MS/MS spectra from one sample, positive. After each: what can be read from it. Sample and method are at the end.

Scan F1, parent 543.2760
ABUNDANT (above 50% of base peak):
70.065 [C4H8N+],301.149
LESS ABUNDANT (10-50%):
86.097 [C5H12N+],204.101,212.106 [C14H14NO+],284.128 [C17H18NO3+]
LOW ABUNDANCE (below 10%):
129.103 [C6H13N2O+],137.110,147.078,155.844,167.083,187.074 [C8H7N6+],201.126,214.120,215.142,543.284
ID: Ion C23H39N6O9+, likely [M+H]+ of C23H38N6O9; structure open. Eluted at 1.1 min.

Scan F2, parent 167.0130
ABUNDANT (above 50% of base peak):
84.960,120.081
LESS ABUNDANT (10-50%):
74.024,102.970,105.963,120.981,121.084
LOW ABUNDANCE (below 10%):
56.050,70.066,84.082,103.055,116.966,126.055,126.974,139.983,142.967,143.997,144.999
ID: Likely calcium adduct ion: CaC5H7N2O2+. This scan alone may not settle the call. Eluted at 1.1 min.

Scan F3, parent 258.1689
ABUNDANT (above 50% of base peak):
58.066 [C3H8N+],86.096 [C5H12N+],104.107 [C5H14NO+],258.170 [precursor]
LESS ABUNDANT (10-50%):
70.065 [C4H8N+],72.081 [C4H10N+],81.071 [C6H9+],84.081 [C5H10N+],123.117 [C9H15+],129.102,130.088,132.102 [C6H14NO2+],143.120,147.114,189.123
LOW ABUNDANCE (below 10%):
69.071 [C5H9+],74.061 [C3H8NO+],84.045 [C4H6NO+],101.072,105.071 [C8H9+],110.073,124.122,129.067,140.070 [C7H10NO2+],140.144 [C9H18N+],173.130,234.954,240.136
ID: Tentative composition C13H24NO4+. This spectrum alone may not be enough to confirm it. Eluted at 1.1 min.
Structure candidates for C13H23NO4 [M+H]+, most likely first: 4-oxo-4-(2,2,6,6-tetramethylpiperidin-4-yl)oxybutanoic acid, CC1(C)CC(OC(=O)CCC(=O)O)CC(C)(C)N1 0.24 | COC(=O)CC(=O)OC1CC(C)(C)NC(C)(C)C1 0.04 | none of these 0.72

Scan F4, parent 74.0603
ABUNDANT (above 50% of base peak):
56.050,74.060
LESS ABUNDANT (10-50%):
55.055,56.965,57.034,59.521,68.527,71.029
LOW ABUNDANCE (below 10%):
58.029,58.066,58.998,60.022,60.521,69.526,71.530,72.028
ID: Ion C3H8NO+, likely [M+H]+ of C3H7NO; structure open. Eluted at 1.0 min.

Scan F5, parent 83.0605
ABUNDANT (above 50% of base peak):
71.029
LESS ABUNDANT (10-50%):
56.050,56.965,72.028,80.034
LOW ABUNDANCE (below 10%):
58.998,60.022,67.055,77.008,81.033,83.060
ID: Tentative composition C4H7N2+. This spectrum alone may not be enough to confirm it. Some main peaks are unassigned, so the spectrum may be mixed. Eluted at 1.0 min.

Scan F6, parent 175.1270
ABUNDANT (above 50% of base peak):
75.027 [C3H7S+]
LESS ABUNDANT (10-50%):
70.065 [C4H8N+],113.071,125.003,128.951,146.962,159.076,175.127 [precursor]
LOW ABUNDANCE (below 10%):
55.935,76.030,84.082,88.969,104.066,106.992,114.056,115.087,116.071,135.946,149.014,153.956,158.005
ID: Tentative composition C8H19N2S+. Eluted at 1.2 min.

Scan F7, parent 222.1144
ABUNDANT (above 50% of base peak):
120.081 [C8H10N+],146.063,166.086 [C9H12NO2+ (C3H4O lost)]
LESS ABUNDANT (10-50%):
58.066 [C3H8N+],119.049 [C8H7O+],126.055 [C6H8NO2+ (C6H8O lost)],138.055 [C7H8NO2+ (C5H8O lost)],155.975,156.983,177.102,177.956,178.122 [C11H16NO+ (CO2 lost)],200.973,222.112 [precursor]
LOW ABUNDANCE (below 10%):
70.065 [C4H8N+],72.082 [C4H10N+],84.045 [C4H6NO+],84.082 [C5H10N+],86.096 [C5H12N+],121.086,129.104,144.067,147.068,163.041,165.057,172.952,174.996,186.079
ID: Ion C12H16NO3+, likely [M+H]+ of C12H15NO3; structure open. Eluted at 1.0 min.

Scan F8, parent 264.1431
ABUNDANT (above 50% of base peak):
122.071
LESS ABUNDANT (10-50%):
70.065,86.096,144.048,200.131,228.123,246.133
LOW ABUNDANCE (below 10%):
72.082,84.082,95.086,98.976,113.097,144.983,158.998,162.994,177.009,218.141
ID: Tentative composition C11H22NO6+. This scan alone may not settle the call. Eluted at 1.0 min.

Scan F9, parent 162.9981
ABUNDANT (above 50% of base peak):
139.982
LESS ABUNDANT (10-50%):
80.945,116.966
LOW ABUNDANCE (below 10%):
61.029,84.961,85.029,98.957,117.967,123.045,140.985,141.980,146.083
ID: Likely inorganic or metal-containing ion. Eluted at 0.9 min.

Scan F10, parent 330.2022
ABUNDANT (above 50% of base peak):
70.065 [C4H8N+],86.096 [C5H12N+],217.118 [C9H17N2O4+]
LESS ABUNDANT (10-50%):
72.081 [C4H10N+],116.071 [C5H10NO2+],132.102 [C6H14NO2+],185.165 [C10H21N2O+],199.181 [C11H23N2O+],330.206
LOW ABUNDANCE (below 10%):
84.045,88.022,102.056,130.034,155.083,157.135,173.095,183.152,187.110,187.147 [C14H19+],200.105,201.090 [C13H13O2+],213.162,218.123,227.179,243.137,308.905
ID: Tentatively Ile-Thr-Pro, CCC(C)C(N)C(=O)NC(C(=O)N1CCCC1C(=O)O)C(C)O or a related isomer (C15H27N3O5, [M+H]+). Likely class: Carboxylic acids and derivatives. Eluted at 1.1 min.
Structure candidates for C15H27N3O5 [M+H]+, most likely first: Ile-Thr-Pro, CCC(C)C(N)C(=O)NC(C(=O)N1CCCC1C(=O)O)C(C)O 0.09 | Leu-Thr-Pro, CC(C)CC(N)C(=O)NC(C(=O)N1CCCC1C(=O)O)C(C)O 0.07 | none of these 0.84

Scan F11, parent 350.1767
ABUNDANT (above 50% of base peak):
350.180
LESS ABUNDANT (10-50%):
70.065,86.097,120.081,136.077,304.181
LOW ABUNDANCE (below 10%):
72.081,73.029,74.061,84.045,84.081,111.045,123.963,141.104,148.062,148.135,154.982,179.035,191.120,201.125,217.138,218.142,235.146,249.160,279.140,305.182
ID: By mass alone: 120.081 C8H10N+, 86.097 C5H12N+, 84.081 C5H10N+, 84.045 C4H6NO+, 73.029 C3H5O2+, 72.081 C4H10N+, 70.065 C4H8N+. Eluted at 0.9 min.

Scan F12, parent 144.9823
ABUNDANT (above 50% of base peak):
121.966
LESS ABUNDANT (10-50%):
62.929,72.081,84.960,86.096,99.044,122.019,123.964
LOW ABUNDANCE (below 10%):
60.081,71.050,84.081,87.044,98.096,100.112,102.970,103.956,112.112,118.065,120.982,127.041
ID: Likely inorganic or metal-containing ion. Eluted at 1.1 min.

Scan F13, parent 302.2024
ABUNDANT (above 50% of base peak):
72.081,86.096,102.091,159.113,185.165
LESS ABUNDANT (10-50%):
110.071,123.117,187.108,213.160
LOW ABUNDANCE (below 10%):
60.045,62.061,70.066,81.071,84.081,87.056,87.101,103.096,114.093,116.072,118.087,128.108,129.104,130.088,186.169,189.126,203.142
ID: By mass alone: 87.056 C3H7N2O+, 86.096 C5H12N+, 84.081 C5H10N+, 81.071 C6H9+, 72.081 C4H10N+, 70.066 C4H8N+, 62.061 C2H8NO+, 60.045 C2H6NO+. Eluted at 1.0 min.

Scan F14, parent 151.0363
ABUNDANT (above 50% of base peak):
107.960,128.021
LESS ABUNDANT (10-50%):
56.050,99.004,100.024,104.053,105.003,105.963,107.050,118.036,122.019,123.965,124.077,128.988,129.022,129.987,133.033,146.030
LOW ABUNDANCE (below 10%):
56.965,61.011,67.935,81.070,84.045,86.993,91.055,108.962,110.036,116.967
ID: Tentative composition C6H8NaO3+. Another ion of the same compound would help confirm this. Some main peaks are unassigned, so the spectrum may be mixed. Eluted at 1.1 min.

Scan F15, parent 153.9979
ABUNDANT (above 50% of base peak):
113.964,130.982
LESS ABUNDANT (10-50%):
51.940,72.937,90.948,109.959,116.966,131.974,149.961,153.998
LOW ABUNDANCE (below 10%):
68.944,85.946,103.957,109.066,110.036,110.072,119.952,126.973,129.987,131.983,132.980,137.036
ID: Likely inorganic or metal-containing ion. Eluted at 1.0 min.

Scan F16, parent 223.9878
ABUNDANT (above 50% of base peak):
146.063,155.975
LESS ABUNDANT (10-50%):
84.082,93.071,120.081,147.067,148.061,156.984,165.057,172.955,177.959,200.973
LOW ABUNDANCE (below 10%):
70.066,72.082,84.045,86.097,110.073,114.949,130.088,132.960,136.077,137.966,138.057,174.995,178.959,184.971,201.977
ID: Likely inorganic or metal-containing ion. This scan alone may not settle the call. Eluted at 1.0 min.

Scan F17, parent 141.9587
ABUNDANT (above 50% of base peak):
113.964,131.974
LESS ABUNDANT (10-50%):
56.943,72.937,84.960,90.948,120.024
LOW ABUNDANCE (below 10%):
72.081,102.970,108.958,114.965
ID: Likely inorganic or metal-containing ion. Eluted at 1.1 min.

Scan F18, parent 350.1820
ABUNDANT (above 50% of base peak):
350.181 [precursor]
LESS ABUNDANT (10-50%):
304.174 [C14H26NO6+ (CH2O2 lost)]
LOW ABUNDANCE (below 10%):
60.081 [C3H10N+],70.065 [C4H8N+],72.082 [C4H10N+],73.029 [C3H5O2+],75.056,84.045 [C4H6NO+],86.096 [C5H12N+],113.024,116.072,120.081 [C8H10N+],136.078,148.062,148.135,157.052 [C10H7NO+•],169.062,173.130,177.105,179.036,190.146,215.141,218.139 [C10H20NO4+],232.157,262.131,290.158 [C13H24NO6+ (C2H4O2 lost)],304.143,305.182
ID: Tentative composition C15H28NO8+. Eluted at 1.1 min.

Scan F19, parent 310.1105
ABUNDANT (above 50% of base peak):
126.022,167.034 [C8H7O4+],274.091 [C11H16NO7+ (2 H2O lost)]
LESS ABUNDANT (10-50%):
60.045 [C2H6NO+],70.066 [C4H8N+],72.082 [C4H10N+],84.045 [C4H6NO+],84.081 [C5H10N+],86.097 [C5H12N+],95.086 [C7H11+],97.029 [C5H5O2+],102.056 [C4H8NO2+],110.072,120.082,121.030,130.051 [C5H8NO3+],130.087 [C6H12NO2+],139.077,141.093,151.041,169.135,179.035,197.046,226.073,236.062,248.129,267.050,292.107
ID: Ion C11H20NO9+, likely [M+H]+ of C11H19NO9; structure open. Eluted at 0.9 min.
Structure candidates for C11H19NO9 [M+H]+, most likely first: N-acetylneuraminate, CC(=O)NC1C(O)CC(O)(C(=O)O)OC1C(O)C(O)CO 0.30 | Aceneuramic acid, CC(=O)NC(C(O)CC(=O)C(=O)O)C(O)C(O)C(O)CO 0.22 | CC(=O)NC(C(O)C(O)CO)C1OC(O)(C(=O)O)CC1O 0.14 | CC(=O)NC1C(O)CC2(OC1C(O)C(O)CO)OC2(O)O 0.05 | CC(=O)NC1C(O)CC(O)(C(=O)O)OC(C(O)CO)C1O 0.04 | none of these 0.25

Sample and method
Sample origin: Mus musculus
MS platform: Q-Exactive
Preparation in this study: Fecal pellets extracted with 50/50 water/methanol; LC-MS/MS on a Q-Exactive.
Sample metadata: extract: 50/50 water/methanol; medium: high-fat diet; treatment: room air control; genotype: LDLR knockout; dose: 4 weeks; cage: 11; time: collection 8; setting: On counter; latitude and longitude as deposited: 32.84 N, 117.26 W; material: feces
Dataset: Mouse Fecal Metabolites
Accession: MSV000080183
